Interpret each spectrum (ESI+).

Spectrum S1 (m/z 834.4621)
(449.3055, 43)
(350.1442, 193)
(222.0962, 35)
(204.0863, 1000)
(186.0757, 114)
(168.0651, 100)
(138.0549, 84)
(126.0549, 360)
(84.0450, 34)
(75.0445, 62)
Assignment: Best ion formula, uncertain: C44H68NO14+. Elutes at 317 s.
Peaks: 75.0445 = C3H7O2+ | 126.0549 = C6H8NO2+ | 138.0549 = C7H8NO2+ | 168.0651 = C8H10NO3+ | 186.0757 = C8H12NO4+ | 204.0863 = C8H14NO5+ | 350.1442 = C14H24NO9+ | 449.3055 = C30H41O3+

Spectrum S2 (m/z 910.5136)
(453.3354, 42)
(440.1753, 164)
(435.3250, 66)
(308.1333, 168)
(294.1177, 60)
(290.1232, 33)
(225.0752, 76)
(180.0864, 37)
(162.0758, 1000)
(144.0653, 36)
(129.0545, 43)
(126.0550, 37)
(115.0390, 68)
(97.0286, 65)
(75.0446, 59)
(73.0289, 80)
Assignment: Best ion formula, uncertain: C47H76NO16+. Elutes at 320 s.
Peaks: 73.0289 = C3H5O2+ | 75.0446 = C3H7O2+ | 97.0286 = C5H5O2+ | 115.0390 = C5H7O3+ | 129.0545 = C6H9O3+ | 162.0758 = C6H12NO4+ | 225.0752 = C11H13O5+ | 294.1177 = C11H20NO8+ | 308.1333 = C12H22NO8+ | 435.3250 = C30H43O2+ | 440.1753 = C17H30NO12+ | 453.3354 = C30H45O3+

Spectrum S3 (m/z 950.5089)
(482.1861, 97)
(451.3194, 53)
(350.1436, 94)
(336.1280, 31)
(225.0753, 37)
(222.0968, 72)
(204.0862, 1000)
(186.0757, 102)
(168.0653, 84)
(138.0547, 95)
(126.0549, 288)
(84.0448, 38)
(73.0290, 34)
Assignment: Best ion formula, uncertain: C49H76NO17+. Elutes at 321 s.
Peaks: 126.0549 = C6H8NO2+ | 138.0547 = C7H8NO2+ | 168.0653 = C8H10NO3+ | 186.0757 = C8H12NO4+ | 204.0862 = C8H14NO5+ | 222.0968 = C8H16NO6+ | 350.1436 = C14H24NO9+ | 451.3194 = C30H43O3+ | 482.1861 = C19H32NO13+

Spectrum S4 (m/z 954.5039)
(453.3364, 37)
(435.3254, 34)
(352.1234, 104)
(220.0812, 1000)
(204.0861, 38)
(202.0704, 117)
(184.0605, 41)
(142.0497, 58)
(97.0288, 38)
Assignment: Best ion formula, uncertain: C48H76NO18+. A better scan would help confirm this. Elutes at 322 s.
Peaks: 142.0497 = C6H8NO3+ | 184.0605 = C8H10NO4+ | 202.0704 = C8H12NO5+ | 220.0812 = C8H14NO6+ | 352.1234 = C13H22NO10+

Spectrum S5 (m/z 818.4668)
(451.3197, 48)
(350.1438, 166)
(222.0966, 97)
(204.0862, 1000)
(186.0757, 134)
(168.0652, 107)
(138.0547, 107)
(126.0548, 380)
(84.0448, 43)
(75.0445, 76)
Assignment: Best ion formula, uncertain: C44H68NO13+. This ion alone may not settle the call. Elutes at 325 s.
Peaks: 75.0445 = C3H7O2+ | 84.0448 = C4H6NO+ | 126.0548 = C6H8NO2+ | 138.0547 = C7H8NO2+ | 168.0652 = C8H10NO3+ | 186.0757 = C8H12NO4+ | 204.0862 = C8H14NO5+ | 222.0966 = C8H16NO6+ | 350.1438 = C14H24NO9+ | 451.3197 = C30H43O3+

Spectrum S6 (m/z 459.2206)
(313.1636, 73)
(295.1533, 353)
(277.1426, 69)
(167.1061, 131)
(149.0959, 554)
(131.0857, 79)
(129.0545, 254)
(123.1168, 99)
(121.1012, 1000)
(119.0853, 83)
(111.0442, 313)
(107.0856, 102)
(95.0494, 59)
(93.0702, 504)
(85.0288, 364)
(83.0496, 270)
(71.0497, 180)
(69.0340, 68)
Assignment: Ranked ion formulas (unconfirmed): C22H35O10+ (score 0.55, explains 97%); C26H35O5S+ (score 0.24, explains 94%); C17H35N2O12+ (score 0.11, explains 97%). If right, neutral C22H34O10, [M+H]+. If C22H35O10+: assigned ions: 313.1636 C16H25O6+, 295.1533 C16H23O5+, 277.1426 C16H21O4+, 167.1061 C10H15O2+, 149.0959 C10H13O+, 131.0857 C10H11+, 129.0545 C6H9O3+, 123.1168 C9H15+, 121.1012 C9H13+, 119.0853 C9H11+, 111.0442 C6H7O2+, 107.0856 C8H11+, 95.0494 C6H7O+, 93.0702 C7H9+, 85.0288 C4H5O2+, 83.0496 C5H7O+, 71.0497 C4H7O+, 69.0340 C4H5O+. Elutes at 325 s.

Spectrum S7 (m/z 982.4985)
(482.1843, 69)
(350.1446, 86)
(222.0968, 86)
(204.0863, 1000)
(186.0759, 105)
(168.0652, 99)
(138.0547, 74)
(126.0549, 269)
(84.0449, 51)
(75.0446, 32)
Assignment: Best ion formula, uncertain: C49H76NO19+. Elutes at 327 s.
Peaks: 84.0449 = C4H6NO+ | 126.0549 = C6H8NO2+ | 138.0547 = C7H8NO2+ | 168.0652 = C8H10NO3+ | 186.0759 = C8H12NO4+ | 204.0863 = C8H14NO5+ | 222.0968 = C8H16NO6+ | 350.1446 = C14H24NO9+ | 482.1843 = C19H32NO13+

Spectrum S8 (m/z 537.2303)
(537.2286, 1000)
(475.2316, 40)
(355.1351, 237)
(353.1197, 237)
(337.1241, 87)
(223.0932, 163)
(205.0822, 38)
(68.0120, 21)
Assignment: Best ion formula, uncertain: C25H38NaO11+. Elutes at 328 s.
Peaks: 205.0822 = C10H14NaO3+ | 223.0932 = C10H16NaO4+ | 337.1241 = C15H22NaO7+ | 353.1197 = C15H22NaO8+ | 355.1351 = C15H24NaO8+ | 475.2316 = C24H36NaO8+ | 537.2286 = C25H38NaO11+ (precursor)

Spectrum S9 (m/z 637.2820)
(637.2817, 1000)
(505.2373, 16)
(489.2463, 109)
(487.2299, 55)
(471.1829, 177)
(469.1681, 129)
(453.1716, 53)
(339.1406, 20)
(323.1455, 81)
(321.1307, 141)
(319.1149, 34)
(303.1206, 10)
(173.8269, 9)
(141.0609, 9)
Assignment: Likely formula C30H46O13 ([M+Na]+, ion C30H46NaO13+). Elutes at 331 s.
Peaks: 303.1206 = C15H20NaO5+ | 319.1149 = C15H20NaO6+ | 321.1307 = C15H22NaO6+ | 323.1455 = C15H24NaO6+ | 339.1406 = C15H24NaO7+ | 453.1716 = C20H30NaO10+ | 471.1829 = C20H32NaO11+ | 637.2817 = C30H46NaO13+ (precursor)

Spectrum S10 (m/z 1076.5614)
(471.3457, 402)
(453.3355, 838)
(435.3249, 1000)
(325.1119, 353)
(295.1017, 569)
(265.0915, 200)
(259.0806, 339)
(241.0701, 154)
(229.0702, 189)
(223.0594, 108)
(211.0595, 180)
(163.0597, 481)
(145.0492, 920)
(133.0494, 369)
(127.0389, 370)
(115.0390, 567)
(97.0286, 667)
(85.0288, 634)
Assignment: Tentatively CC12CCC3(COC1=O)C(O)CC1(C)C(=CCC4C5(C)CCC(OC6OCC(OC7OC(CO)C(O)C(O)C7OC7OCC(O)C(O)C7O)C(O)C6OC6OC(CO)C(O)C(O)C6O)C(C)(C)C5CCC41C)C3C2 or a related isomer (C52H82O22, [M+NH4]+). Likely class: Prenol lipids. Elutes at 335 s.
Peaks: 85.0288 = C4H5O2+ | 97.0286 = C5H5O2+ | 115.0390 = C5H7O3+ | 127.0389 = C6H7O3+ | 133.0494 = C5H9O4+ | 145.0492 = C6H9O4+ | 163.0597 = C6H11O5+ | 211.0595 = C10H11O5+ | 223.0594 = C11H11O5+ | 229.0702 = C10H13O6+ | 241.0701 = C11H13O6+ | 259.0806 = C11H15O7+ | 265.0915 = C10H17O8+ | 295.1017 = C11H19O9+ | 325.1119 = C12H21O10+ | 435.3249 = C30H43O2+ | 453.3355 = C30H45O3+ | 471.3457 = C30H47O4+

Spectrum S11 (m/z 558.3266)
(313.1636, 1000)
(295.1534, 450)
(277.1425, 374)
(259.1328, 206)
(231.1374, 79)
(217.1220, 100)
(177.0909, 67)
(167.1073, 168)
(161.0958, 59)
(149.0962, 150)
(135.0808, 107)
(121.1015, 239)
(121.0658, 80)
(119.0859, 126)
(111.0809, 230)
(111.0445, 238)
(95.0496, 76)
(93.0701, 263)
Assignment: Ranked ion formulas (unconfirmed): C28H48NO10+ (score 0.75, explains 94%). If C28H48NO10+: peaks explained: 313.1636 C16H25O6+, 295.1534 C16H23O5+, 277.1425 C16H21O4+, 259.1328 C16H19O3+, 231.1374 C15H19O2+, 217.1220 C14H17O2+, 177.0909 C11H13O2+, 167.1073 C10H15O2+, 161.0958 C11H13O+, 149.0962 C10H13O+, 135.0808 C9H11O+, 121.1015 C9H13+, 119.0859 C9H11+, 111.0809 C7H11O+, 111.0445 C6H7O2+, 95.0496 C6H7O+, 93.0701 C7H9+. Elutes at 335 s.

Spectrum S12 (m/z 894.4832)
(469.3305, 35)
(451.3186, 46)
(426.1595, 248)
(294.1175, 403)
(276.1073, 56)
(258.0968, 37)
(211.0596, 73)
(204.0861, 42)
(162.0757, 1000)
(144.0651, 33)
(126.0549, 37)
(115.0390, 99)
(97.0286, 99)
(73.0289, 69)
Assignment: Small ions: 115.0390 C5H7O3+, 97.0286 C5H5O2+, 73.0289 C3H5O2+. Elutes at 337 s.

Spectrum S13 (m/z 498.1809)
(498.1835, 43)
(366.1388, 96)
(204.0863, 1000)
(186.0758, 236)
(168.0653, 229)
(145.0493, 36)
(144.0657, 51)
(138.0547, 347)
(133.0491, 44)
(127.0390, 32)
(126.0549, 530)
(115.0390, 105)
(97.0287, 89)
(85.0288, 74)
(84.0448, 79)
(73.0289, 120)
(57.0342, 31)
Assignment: Likely formula C19H33NO15 ([M+H-H2O]+, ion C19H32NO14+). Likely class: Organooxygen compounds. Elutes at 340 s.
Peaks: 73.0289 = C3H5O2+ | 84.0448 = C4H6NO+ | 85.0288 = C4H5O2+ | 97.0287 = C5H5O2+ | 115.0390 = C5H7O3+ | 126.0549 = C6H8NO2+ | 133.0491 = C5H9O4+ | 138.0547 = C7H8NO2+ | 144.0657 = C6H10NO3+ | 168.0653 = C8H10NO3+ | 186.0758 = C8H12NO4+ | 204.0863 = C8H14NO5+ | 366.1388 = C14H24NO10+ | 498.1835 = C19H32NO14+ (precursor)
Possible structures for C19H33NO15 [M+H-H2O]+ (probability): CC(=O)NC1C(O)OC(CO)C(OC2OC(CO)C(O)C(O)C2OC2OCC(O)C(O)C2O)C1O 0.10 | other 0.90

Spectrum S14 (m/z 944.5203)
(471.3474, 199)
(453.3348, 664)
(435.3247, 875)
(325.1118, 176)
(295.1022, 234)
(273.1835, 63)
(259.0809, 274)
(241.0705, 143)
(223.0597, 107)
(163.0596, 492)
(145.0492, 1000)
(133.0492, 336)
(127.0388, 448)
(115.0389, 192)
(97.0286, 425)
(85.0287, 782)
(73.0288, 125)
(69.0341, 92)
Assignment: Tentatively CC1(C)CC2C3=CCC4C5(C)CCC(OC6OC(COC7OCC(O)C(O)C7OC7OC(CO)C(O)C(O)C7O)C(O)C(O)C6O)C(C)(C)C5CCC4(C)C3(C)CC(O)C23CC1OC3=O or a related isomer (C47H74O18, [M+NH4]+). Elutes at 342 s.
Peaks: 69.0341 = C4H5O+ | 73.0288 = C3H5O2+ | 85.0287 = C4H5O2+ | 97.0286 = C5H5O2+ | 115.0389 = C5H7O3+ | 127.0388 = C6H7O3+ | 133.0492 = C5H9O4+ | 145.0492 = C6H9O4+ | 163.0596 = C6H11O5+ | 223.0597 = C11H11O5+ | 241.0705 = C11H13O6+ | 259.0809 = C11H15O7+ | 273.1835 = C18H25O2+ | 295.1022 = C11H19O9+ | 325.1118 = C12H21O10+ | 435.3247 = C30H43O2+ | 453.3348 = C30H45O3+ | 471.3474 = C30H47O4+

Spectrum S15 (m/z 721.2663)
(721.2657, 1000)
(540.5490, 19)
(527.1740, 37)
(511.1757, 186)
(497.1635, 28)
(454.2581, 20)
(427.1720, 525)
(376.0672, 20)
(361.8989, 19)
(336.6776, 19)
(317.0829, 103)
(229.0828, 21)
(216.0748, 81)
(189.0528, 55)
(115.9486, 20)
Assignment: Best ion formula, uncertain: C33H46NaO16+. A better scan would help confirm this. Elutes at 343 s.
Peaks: 189.0528 = C9H10NaO3+ | 216.0748 = C11H13NaO3+• | 229.0828 = C12H14NaO3+ | 317.0829 = C11H18NaO9+ | 427.1720 = C22H28NaO7+ | 511.1757 = C22H32NaO12+ | 721.2657 = C33H46NaO16+ (precursor)

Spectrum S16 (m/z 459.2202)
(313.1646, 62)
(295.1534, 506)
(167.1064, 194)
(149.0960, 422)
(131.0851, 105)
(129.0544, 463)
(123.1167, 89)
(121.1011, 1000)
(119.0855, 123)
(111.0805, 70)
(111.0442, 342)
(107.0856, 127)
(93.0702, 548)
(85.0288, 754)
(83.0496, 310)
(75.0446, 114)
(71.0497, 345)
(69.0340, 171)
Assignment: Best ion formula, uncertain: C22H35O10+. A better scan would help confirm this. Elutes at 346 s.
Peaks: 69.0340 = C4H5O+ | 71.0497 = C4H7O+ | 75.0446 = C3H7O2+ | 83.0496 = C5H7O+ | 85.0288 = C4H5O2+ | 93.0702 = C7H9+ | 107.0856 = C8H11+ | 111.0442 = C6H7O2+ | 111.0805 = C7H11O+ | 119.0855 = C9H11+ | 121.1011 = C9H13+ | 123.1167 = C9H15+ | 129.0544 = C6H9O3+ | 131.0851 = C10H11+ | 149.0960 = C10H13O+ | 167.1064 = C10H15O2+ | 295.1534 = C16H23O5+ | 313.1646 = C16H25O6+

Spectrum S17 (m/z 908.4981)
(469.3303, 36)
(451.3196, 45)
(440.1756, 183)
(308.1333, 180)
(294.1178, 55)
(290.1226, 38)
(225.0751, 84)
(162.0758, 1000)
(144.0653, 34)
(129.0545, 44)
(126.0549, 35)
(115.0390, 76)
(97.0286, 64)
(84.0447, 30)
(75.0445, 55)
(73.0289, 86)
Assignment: Small ions: 115.0390 C5H7O3+, 97.0286 C5H5O2+, 75.0445 C3H7O2+, 73.0289 C3H5O2+. Elutes at 346 s.

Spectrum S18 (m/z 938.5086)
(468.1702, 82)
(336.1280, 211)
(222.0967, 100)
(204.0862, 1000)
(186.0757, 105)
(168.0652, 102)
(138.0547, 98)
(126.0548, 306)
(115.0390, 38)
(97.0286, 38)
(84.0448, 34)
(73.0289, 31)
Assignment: Tentatively CC(=O)NC1C(OC2CCC3(C)C(CCC4(C)C3CC=C3C5CC(C)(C)C6CC5(C(=O)O6)C(O)CC34C)C2(C)C)OC(COC2OCC(O)C(O)C2OC2OCC(O)C(O)C2O)C(O)C1O or a related isomer (C48H75NO17, [M+H]+). Likely class: Prenol lipids. Elutes at 351 s.
Peaks: 126.0548 = C6H8NO2+ | 138.0547 = C7H8NO2+ | 168.0652 = C8H10NO3+ | 186.0757 = C8H12NO4+ | 204.0862 = C8H14NO5+ | 222.0967 = C8H16NO6+ | 336.1280 = C13H22NO9+ | 468.1702 = C18H30NO13+
Possible structures for C48H75NO17 [M+H]+ (probability): CC(=O)NC1C(OC2CCC3(C)C(CCC4(C)C3CC=C3C5CC(C)(C)C6CC5(C(=O)O6)C(O)CC34C)C2(C)C)OC(COC2OCC(O)C(O)C2OC2OCC(O)C(O)C2O)C(O)C1O 0.29 | other 0.71

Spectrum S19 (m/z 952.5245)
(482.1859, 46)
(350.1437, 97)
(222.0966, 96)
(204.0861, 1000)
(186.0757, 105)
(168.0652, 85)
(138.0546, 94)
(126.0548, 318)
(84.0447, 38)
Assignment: Tentatively porsapogenin 7, CC(=O)NC1C(OC2CCC3(C)C(CCC4(C)C3CC=C3C5CC(C)(C)C6CC5(C(=O)O6)C(O)CC34C)C2(C)C)OC(COC2OC(C)C(O)C(O)C2OC2OCC(O)C(O)C2O)C(O)C1O or a related isomer (C49H77NO17, [M+H]+). Likely class: Prenol lipids. Elutes at 362 s.
Peaks: 126.0548 = C6H8NO2+ | 138.0546 = C7H8NO2+ | 168.0652 = C8H10NO3+ | 186.0757 = C8H12NO4+ | 204.0861 = C8H14NO5+ | 222.0966 = C8H16NO6+ | 350.1437 = C14H24NO9+ | 482.1859 = C19H32NO13+

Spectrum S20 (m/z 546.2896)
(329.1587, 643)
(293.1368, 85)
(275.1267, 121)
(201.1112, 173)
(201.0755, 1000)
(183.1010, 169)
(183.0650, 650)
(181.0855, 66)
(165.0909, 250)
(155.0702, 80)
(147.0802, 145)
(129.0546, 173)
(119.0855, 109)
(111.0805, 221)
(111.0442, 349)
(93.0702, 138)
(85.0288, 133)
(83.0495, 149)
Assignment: Likely formula C26H40O11 ([M+NH4]+, ion C26H44NO11+). This ion alone may not settle the call. Elutes at 362 s.
Peaks: 83.0495 = C5H7O+ | 85.0288 = C4H5O2+ | 93.0702 = C7H9+ | 111.0442 = C6H7O2+ | 111.0805 = C7H11O+ | 119.0855 = C9H11+ | 129.0546 = C6H9O3+ | 147.0802 = C10H11O+ | 155.0702 = C8H11O3+ | 165.0909 = C10H13O2+ | 181.0855 = C10H13O3+ | 183.0650 = C9H11O4+ | 183.1010 = C10H15O3+ | 201.0755 = C9H13O5+ | 201.1112 = C10H17O4+ | 275.1267 = C16H19O4+ | 293.1368 = C16H21O5+ | 329.1587 = C16H25O7+

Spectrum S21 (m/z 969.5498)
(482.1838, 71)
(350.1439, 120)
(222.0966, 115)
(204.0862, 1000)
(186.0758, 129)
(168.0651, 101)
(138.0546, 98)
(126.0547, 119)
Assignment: Best ion formula, uncertain: C49H81N2O17+. This ion alone may not settle the call. Elutes at 363 s.
Peaks: 126.0547 = C6H8NO2+ | 138.0546 = C7H8NO2+ | 168.0651 = C8H10NO3+ | 186.0758 = C8H12NO4+ | 204.0862 = C8H14NO5+ | 222.0966 = C8H16NO6+ | 350.1439 = C14H24NO9+

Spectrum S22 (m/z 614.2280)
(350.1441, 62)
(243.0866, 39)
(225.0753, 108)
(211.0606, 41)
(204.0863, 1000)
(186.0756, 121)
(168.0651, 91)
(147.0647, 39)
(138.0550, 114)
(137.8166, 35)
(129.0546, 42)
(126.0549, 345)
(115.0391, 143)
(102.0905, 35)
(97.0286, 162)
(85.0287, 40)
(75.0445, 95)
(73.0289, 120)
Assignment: Likely formula C24H39NO17 ([M+H]+, ion C24H40NO17+). Elutes at 363 s.
Peaks: 73.0289 = C3H5O2+ | 75.0445 = C3H7O2+ | 85.0287 = C4H5O2+ | 97.0286 = C5H5O2+ | 115.0391 = C5H7O3+ | 126.0549 = C6H8NO2+ | 129.0546 = C6H9O3+ | 138.0550 = C7H8NO2+ | 168.0651 = C8H10NO3+ | 186.0756 = C8H12NO4+ | 204.0863 = C8H14NO5+ | 211.0606 = C10H11O5+ | 225.0753 = C11H13O5+ | 350.1441 = C14H24NO9+

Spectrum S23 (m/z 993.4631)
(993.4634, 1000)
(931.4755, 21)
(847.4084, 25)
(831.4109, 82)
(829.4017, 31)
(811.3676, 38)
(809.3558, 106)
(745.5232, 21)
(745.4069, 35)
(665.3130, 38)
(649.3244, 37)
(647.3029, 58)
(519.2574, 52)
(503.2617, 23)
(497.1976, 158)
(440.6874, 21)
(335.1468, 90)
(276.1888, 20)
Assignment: Likely formula C48H74O20 ([M+Na]+, ion C48H74NaO20+). This ion alone may not settle the call. Elutes at 365 s.
Peaks: 811.3676 = C38H60NaO17+ | 831.4109 = C42H64NaO15+ | 847.4084 = C42H64NaO16+ | 993.4634 = C48H74NaO20+ (precursor)

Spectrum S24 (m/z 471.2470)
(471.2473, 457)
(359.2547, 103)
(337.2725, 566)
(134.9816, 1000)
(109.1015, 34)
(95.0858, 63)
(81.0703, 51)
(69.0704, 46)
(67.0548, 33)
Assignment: Tentatively CCCCCC=CCC=CCCCCCCCC(=O)OCC(O)COP(=O)(O)OC or a related isomer (C22H41O7P, [M+Na]+). Likely class: Glycerophospholipids. Elutes at 366 s.
Peaks: 69.0704 = C5H9+ | 81.0703 = C6H9+ | 95.0858 = C7H11+ | 134.9816 = CH5NaO4P+ | 359.2547 = C21H36NaO3+ | 471.2473 = C22H41NaO7P+ (precursor)
Possible structures for C22H41O7P [M+Na]+ (probability): CCCCCC=CCC=CCCCCCCCC(=O)OCC(O)COP(=O)(O)OC 0.53 | CCCCCC=CCC=CCCCCCCCC(=O)OC(CO)COP(=O)(O)OC (in silico) 0.06 | other 0.41

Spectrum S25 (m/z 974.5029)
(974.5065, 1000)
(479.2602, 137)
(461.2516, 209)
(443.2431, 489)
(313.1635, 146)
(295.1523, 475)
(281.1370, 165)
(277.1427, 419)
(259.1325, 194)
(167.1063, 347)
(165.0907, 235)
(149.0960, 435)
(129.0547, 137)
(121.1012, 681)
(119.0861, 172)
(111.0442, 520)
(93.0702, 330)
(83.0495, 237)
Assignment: Likely formula C49H77NO17 ([M+Na]+, ion C49H77NNaO17+). Likely class: Prenol lipids. This ion alone may not settle the call. Elutes at 366 s.
Peaks: 83.0495 = C5H7O+ | 93.0702 = C7H9+ | 111.0442 = C6H7O2+ | 119.0861 = C9H11+ | 121.1012 = C9H13+ | 129.0547 = C6H9O3+ | 149.0960 = C10H13O+ | 165.0907 = C10H13O2+ | 167.1063 = C10H15O2+ | 259.1325 = C16H19O3+ | 277.1427 = C16H21O4+ | 313.1635 = C16H25O6+ | 443.2431 = C26H35O6+ | 479.2602 = C24H40NaO8+ | 974.5065 = C49H77NNaO17+ (precursor)

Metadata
Sample origin: Albizia julibrissin
Mass spectrometer: Orbitrap Fusion
Setting: botanical garden, adult live plants
Material: stem
Project: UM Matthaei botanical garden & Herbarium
